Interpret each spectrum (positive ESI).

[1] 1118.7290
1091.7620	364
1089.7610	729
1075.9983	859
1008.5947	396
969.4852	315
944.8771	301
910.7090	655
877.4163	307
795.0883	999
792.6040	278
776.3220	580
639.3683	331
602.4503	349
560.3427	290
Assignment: Tentative composition C60H96N9O11+. Another ion of the same compound would help confirm this. Much of the strong signal is not assigned to this ion. Eluted at 47.8 min. Collision energy 35.

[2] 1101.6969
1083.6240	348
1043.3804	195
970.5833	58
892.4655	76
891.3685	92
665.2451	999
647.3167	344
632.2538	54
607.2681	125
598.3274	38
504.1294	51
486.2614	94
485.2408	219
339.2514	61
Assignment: [M+H]+ of C60H92N8O11; a weak lead is Aureobasidin A, CCC(C)C1NC(=O)C2CCCN2C(=O)C(Cc2ccccc2)N(C)C(=O)C(Cc2ccccc2)NC(=O)C(C(C)C)N(C)C(=O)C(C(C)CC)OC(=O)C(C(C)(C)O)N(C)C(=O)C(CC(C)C)NC(=O)C(C(C)C)N(C)C1=O or something close to it. This scan alone may not settle the call. Estimated probability 0.52. Eluted at 47.9 min. Collision energy 35.
Assigned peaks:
  665.2451 C33H37N4O11+
Chance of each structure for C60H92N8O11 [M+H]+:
  Aureobasidin A, CCC(C)C1NC(=O)C2CCCN2C(=O)C(Cc2ccccc2)N(C)C(=O)C(Cc2ccccc2)NC(=O)C(C(C)C)N(C)C(=O)C(C(C)CC)OC(=O)C(C(C)(C)O)N(C)C(=O)C(CC(C)C)NC(=O)C(C(C)C)N(C)C1=O 0.52
  CCC(C)C1OC(=O)C(C(C)(C)O)N(C)C(=O)C(CC(C)C)NC(=O)C(C(C)C)N(C)C(=O)C(CC(C)C)NC(=O)C2CCCN2C(=O)C(Cc2ccccc2)N(C)C(=O)C(Cc2ccccc2)NC(=O)C(C(C)C)N(C)C1=O 0.05
  other 0.43

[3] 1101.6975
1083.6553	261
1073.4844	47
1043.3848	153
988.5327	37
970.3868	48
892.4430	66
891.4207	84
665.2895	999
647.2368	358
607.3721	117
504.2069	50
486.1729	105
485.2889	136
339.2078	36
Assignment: [M+H]+ of C60H92N8O11; a weak lead is Aureobasidin A, CCC(C)C1NC(=O)C2CCCN2C(=O)C(Cc2ccccc2)N(C)C(=O)C(Cc2ccccc2)NC(=O)C(C(C)C)N(C)C(=O)C(C(C)CC)OC(=O)C(C(C)(C)O)N(C)C(=O)C(CC(C)C)NC(=O)C(C(C)C)N(C)C1=O or something close to it. This scan alone may not settle the call. Estimated probability 0.52. Eluted at 47.7 min. Collision energy 35.
Chance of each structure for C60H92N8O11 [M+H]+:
  Aureobasidin A, CCC(C)C1NC(=O)C2CCCN2C(=O)C(Cc2ccccc2)N(C)C(=O)C(Cc2ccccc2)NC(=O)C(C(C)C)N(C)C(=O)C(C(C)CC)OC(=O)C(C(C)(C)O)N(C)C(=O)C(CC(C)C)NC(=O)C(C(C)C)N(C)C1=O 0.52
  CCC(C)C1OC(=O)C(C(C)(C)O)N(C)C(=O)C(CC(C)C)NC(=O)C(C(C)C)N(C)C(=O)C(CC(C)C)NC(=O)C2CCCN2C(=O)C(Cc2ccccc2)N(C)C(=O)C(Cc2ccccc2)NC(=O)C(C(C)C)N(C)C1=O 0.03
  other 0.45

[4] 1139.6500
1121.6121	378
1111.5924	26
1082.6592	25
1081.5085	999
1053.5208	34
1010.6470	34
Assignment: Tentative composition C60H92KN8O11+. Another ion of the same compound would help confirm this. Much of the strong signal is not assigned to this ion. Eluted at 47.8 min. Collision energy 35.

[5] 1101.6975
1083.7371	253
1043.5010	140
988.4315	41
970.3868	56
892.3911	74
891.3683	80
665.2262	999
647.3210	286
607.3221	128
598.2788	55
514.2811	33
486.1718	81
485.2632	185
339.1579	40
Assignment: [M+H]+ of C60H92N8O11; a weak lead is Aureobasidin A, CCC(C)C1NC(=O)C2CCCN2C(=O)C(Cc2ccccc2)N(C)C(=O)C(Cc2ccccc2)NC(=O)C(C(C)C)N(C)C(=O)C(C(C)CC)OC(=O)C(C(C)(C)O)N(C)C(=O)C(CC(C)C)NC(=O)C(C(C)C)N(C)C1=O or something close to it. This scan alone may not settle the call. Estimated probability 0.52. Eluted at 47.8 min. Collision energy 35.
Chance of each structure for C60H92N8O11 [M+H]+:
  Aureobasidin A, CCC(C)C1NC(=O)C2CCCN2C(=O)C(Cc2ccccc2)N(C)C(=O)C(Cc2ccccc2)NC(=O)C(C(C)C)N(C)C(=O)C(C(C)CC)OC(=O)C(C(C)(C)O)N(C)C(=O)C(CC(C)C)NC(=O)C(C(C)C)N(C)C1=O 0.52
  CCC(C)C1OC(=O)C(C(C)(C)O)N(C)C(=O)C(CC(C)C)NC(=O)C(C(C)C)N(C)C(=O)C(CC(C)C)NC(=O)C2CCCN2C(=O)C(Cc2ccccc2)N(C)C(=O)C(Cc2ccccc2)NC(=O)C(C(C)C)N(C)C1=O 0.03
  other 0.45

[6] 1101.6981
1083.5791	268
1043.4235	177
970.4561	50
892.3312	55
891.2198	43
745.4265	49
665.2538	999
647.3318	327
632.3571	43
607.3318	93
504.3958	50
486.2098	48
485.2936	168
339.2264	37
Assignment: [M+H]+ of C60H92N8O11; a weak lead is Aureobasidin A, CCC(C)C1NC(=O)C2CCCN2C(=O)C(Cc2ccccc2)N(C)C(=O)C(Cc2ccccc2)NC(=O)C(C(C)C)N(C)C(=O)C(C(C)CC)OC(=O)C(C(C)(C)O)N(C)C(=O)C(CC(C)C)NC(=O)C(C(C)C)N(C)C1=O or something close to it. Estimated probability 0.56. Eluted at 47.8 min. Collision energy 35.
Assigned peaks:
  665.2538 C32H37N6O10+
Chance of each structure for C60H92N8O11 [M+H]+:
  Aureobasidin A, CCC(C)C1NC(=O)C2CCCN2C(=O)C(Cc2ccccc2)N(C)C(=O)C(Cc2ccccc2)NC(=O)C(C(C)C)N(C)C(=O)C(C(C)CC)OC(=O)C(C(C)(C)O)N(C)C(=O)C(CC(C)C)NC(=O)C(C(C)C)N(C)C1=O 0.56
  other 0.44

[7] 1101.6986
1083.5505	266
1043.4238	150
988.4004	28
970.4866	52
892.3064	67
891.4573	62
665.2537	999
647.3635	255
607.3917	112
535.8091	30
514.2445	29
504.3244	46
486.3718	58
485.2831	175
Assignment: [M+H]+ of C60H92N8O11; a weak lead is Aureobasidin A, CCC(C)C1NC(=O)C2CCCN2C(=O)C(Cc2ccccc2)N(C)C(=O)C(Cc2ccccc2)NC(=O)C(C(C)C)N(C)C(=O)C(C(C)CC)OC(=O)C(C(C)(C)O)N(C)C(=O)C(CC(C)C)NC(=O)C(C(C)C)N(C)C1=O or something close to it. This scan alone may not settle the call. Estimated probability 0.52. Eluted at 47.9 min. Collision energy 35.
Assigned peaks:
  665.2537 C32H37N6O10+
  891.4573 C45H63N8O11+
Chance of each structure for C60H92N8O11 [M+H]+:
  Aureobasidin A, CCC(C)C1NC(=O)C2CCCN2C(=O)C(Cc2ccccc2)N(C)C(=O)C(Cc2ccccc2)NC(=O)C(C(C)C)N(C)C(=O)C(C(C)CC)OC(=O)C(C(C)(C)O)N(C)C(=O)C(CC(C)C)NC(=O)C(C(C)C)N(C)C1=O 0.52
  CCC(C)C1OC(=O)C(C(C)(C)O)N(C)C(=O)C(CC(C)C)NC(=O)C(C(C)C)N(C)C(=O)C(CC(C)C)NC(=O)C2CCCN2C(=O)C(Cc2ccccc2)N(C)C(=O)C(Cc2ccccc2)NC(=O)C(C(C)C)N(C)C1=O 0.06
  other 0.42

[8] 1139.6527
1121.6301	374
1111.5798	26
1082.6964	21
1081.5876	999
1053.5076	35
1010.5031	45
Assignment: [M+K]+ of C60H92N8O11; a weak lead is Aureobasidin A, CCC(C)C1NC(=O)C2CCCN2C(=O)C(Cc2ccccc2)N(C)C(=O)C(Cc2ccccc2)NC(=O)C(C(C)C)N(C)C(=O)C(C(C)CC)OC(=O)C(C(C)(C)O)N(C)C(=O)C(CC(C)C)NC(=O)C(C(C)C)N(C)C1=O or something close to it. Another ion of the same compound would help confirm this. Estimated probability 0.52. Eluted at 47.7 min. Collision energy 35.
Assigned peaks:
  1010.5031 C52H73KN7O11+
  1121.6301 C60H90KN8O10+ (H2O lost)

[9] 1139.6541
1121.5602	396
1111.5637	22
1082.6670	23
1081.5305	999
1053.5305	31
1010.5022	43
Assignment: Tentative composition C60H92KN8O11+. Another ion of the same compound would help confirm this. Much of the strong signal is not assigned to this ion. Eluted at 47.9 min. Collision energy 35.

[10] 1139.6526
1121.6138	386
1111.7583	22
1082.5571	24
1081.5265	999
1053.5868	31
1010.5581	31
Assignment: Tentative composition C60H92KN8O11+. Another ion of the same compound would help confirm this. Much of the strong signal is not assigned to this ion. Eluted at 47.9 min. Collision energy 35.

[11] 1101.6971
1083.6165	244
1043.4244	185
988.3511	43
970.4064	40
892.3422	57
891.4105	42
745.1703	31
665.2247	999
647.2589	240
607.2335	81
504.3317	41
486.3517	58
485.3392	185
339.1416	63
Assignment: [M+H]+ of C60H92N8O11; a weak lead is Aureobasidin A, CCC(C)C1NC(=O)C2CCCN2C(=O)C(Cc2ccccc2)N(C)C(=O)C(Cc2ccccc2)NC(=O)C(C(C)C)N(C)C(=O)C(C(C)CC)OC(=O)C(C(C)(C)O)N(C)C(=O)C(CC(C)C)NC(=O)C(C(C)C)N(C)C1=O or something close to it. This scan alone may not settle the call. Estimated probability 0.52. Eluted at 47.9 min. Collision energy 35.
Assigned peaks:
  665.2247 C31H33N6O11+
Chance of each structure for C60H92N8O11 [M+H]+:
  Aureobasidin A, CCC(C)C1NC(=O)C2CCCN2C(=O)C(Cc2ccccc2)N(C)C(=O)C(Cc2ccccc2)NC(=O)C(C(C)C)N(C)C(=O)C(C(C)CC)OC(=O)C(C(C)(C)O)N(C)C(=O)C(CC(C)C)NC(=O)C(C(C)C)N(C)C1=O 0.52
  CCC(C)C1OC(=O)C(C(C)(C)O)N(C)C(=O)C(CC(C)C)NC(=O)C(C(C)C)N(C)C(=O)C(CC(C)C)NC(=O)C2CCCN2C(=O)C(Cc2ccccc2)N(C)C(=O)C(Cc2ccccc2)NC(=O)C(C(C)C)N(C)C1=O 0.05
  other 0.43

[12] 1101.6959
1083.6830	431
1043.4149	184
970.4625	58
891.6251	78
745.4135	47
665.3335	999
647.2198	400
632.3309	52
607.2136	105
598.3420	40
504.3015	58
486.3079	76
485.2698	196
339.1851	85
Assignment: [M+H]+ of C60H92N8O11; a weak lead is Aureobasidin A, CCC(C)C1NC(=O)C2CCCN2C(=O)C(Cc2ccccc2)N(C)C(=O)C(Cc2ccccc2)NC(=O)C(C(C)C)N(C)C(=O)C(C(C)CC)OC(=O)C(C(C)(C)O)N(C)C(=O)C(CC(C)C)NC(=O)C(C(C)C)N(C)C1=O or something close to it. This scan alone may not settle the call. Estimated probability 0.52. Eluted at 47.8 min. Collision energy 35.
Assigned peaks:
  1083.6830 C60H91N8O10+ (H2O lost)
Chance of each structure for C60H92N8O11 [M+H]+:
  Aureobasidin A, CCC(C)C1NC(=O)C2CCCN2C(=O)C(Cc2ccccc2)N(C)C(=O)C(Cc2ccccc2)NC(=O)C(C(C)C)N(C)C(=O)C(C(C)CC)OC(=O)C(C(C)(C)O)N(C)C(=O)C(CC(C)C)NC(=O)C(C(C)C)N(C)C1=O 0.52
  CCC(C)C1OC(=O)C(C(C)(C)O)N(C)C(=O)C(CC(C)C)NC(=O)C(C(C)C)N(C)C(=O)C(CC(C)C)NC(=O)C2CCCN2C(=O)C(Cc2ccccc2)N(C)C(=O)C(Cc2ccccc2)NC(=O)C(C(C)C)N(C)C1=O 0.05
  other 0.43

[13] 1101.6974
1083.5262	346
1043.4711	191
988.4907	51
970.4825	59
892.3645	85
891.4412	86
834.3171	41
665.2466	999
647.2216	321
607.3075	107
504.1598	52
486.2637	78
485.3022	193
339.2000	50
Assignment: [M+H]+ of C60H92N8O11; a weak lead is Aureobasidin A, CCC(C)C1NC(=O)C2CCCN2C(=O)C(Cc2ccccc2)N(C)C(=O)C(Cc2ccccc2)NC(=O)C(C(C)C)N(C)C(=O)C(C(C)CC)OC(=O)C(C(C)(C)O)N(C)C(=O)C(CC(C)C)NC(=O)C(C(C)C)N(C)C1=O or something close to it. Estimated probability 0.56. Eluted at 47.7 min. Collision energy 35.
Assigned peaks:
  665.2466 C33H37N4O11+
Chance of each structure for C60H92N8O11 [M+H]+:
  Aureobasidin A, CCC(C)C1NC(=O)C2CCCN2C(=O)C(Cc2ccccc2)N(C)C(=O)C(Cc2ccccc2)NC(=O)C(C(C)C)N(C)C(=O)C(C(C)CC)OC(=O)C(C(C)(C)O)N(C)C(=O)C(CC(C)C)NC(=O)C(C(C)C)N(C)C1=O 0.56
  other 0.44

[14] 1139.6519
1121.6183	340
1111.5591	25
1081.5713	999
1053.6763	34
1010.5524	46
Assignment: [M+K]+ of C60H92N8O11; a weak lead is Aureobasidin A, CCC(C)C1NC(=O)C2CCCN2C(=O)C(Cc2ccccc2)N(C)C(=O)C(Cc2ccccc2)NC(=O)C(C(C)C)N(C)C(=O)C(C(C)CC)OC(=O)C(C(C)(C)O)N(C)C(=O)C(CC(C)C)NC(=O)C(C(C)C)N(C)C1=O or something close to it. Another ion of the same compound would help confirm this. Estimated probability 0.52. Eluted at 47.7 min. Collision energy 35.
Assigned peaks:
  1081.5713 C56H82KN8O11+ (C4H10 lost)

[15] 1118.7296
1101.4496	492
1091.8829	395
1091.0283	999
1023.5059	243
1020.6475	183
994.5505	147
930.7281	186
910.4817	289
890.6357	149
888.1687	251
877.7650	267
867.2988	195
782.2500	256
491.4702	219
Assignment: Tentative composition C60H96N9O11+. Another ion of the same compound would help confirm this. Much of the strong signal is not assigned to this ion. Eluted at 47.8 min. Collision energy 35.

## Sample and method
Organism listed for the study: Brassica oleracea var. capitata
Instrument: LTQ-FT (Thermo Fisher Scientific)
Run details: cultivar: T-767; organism: Brassica oleracea var. capitata; tissue: leaf
Dataset: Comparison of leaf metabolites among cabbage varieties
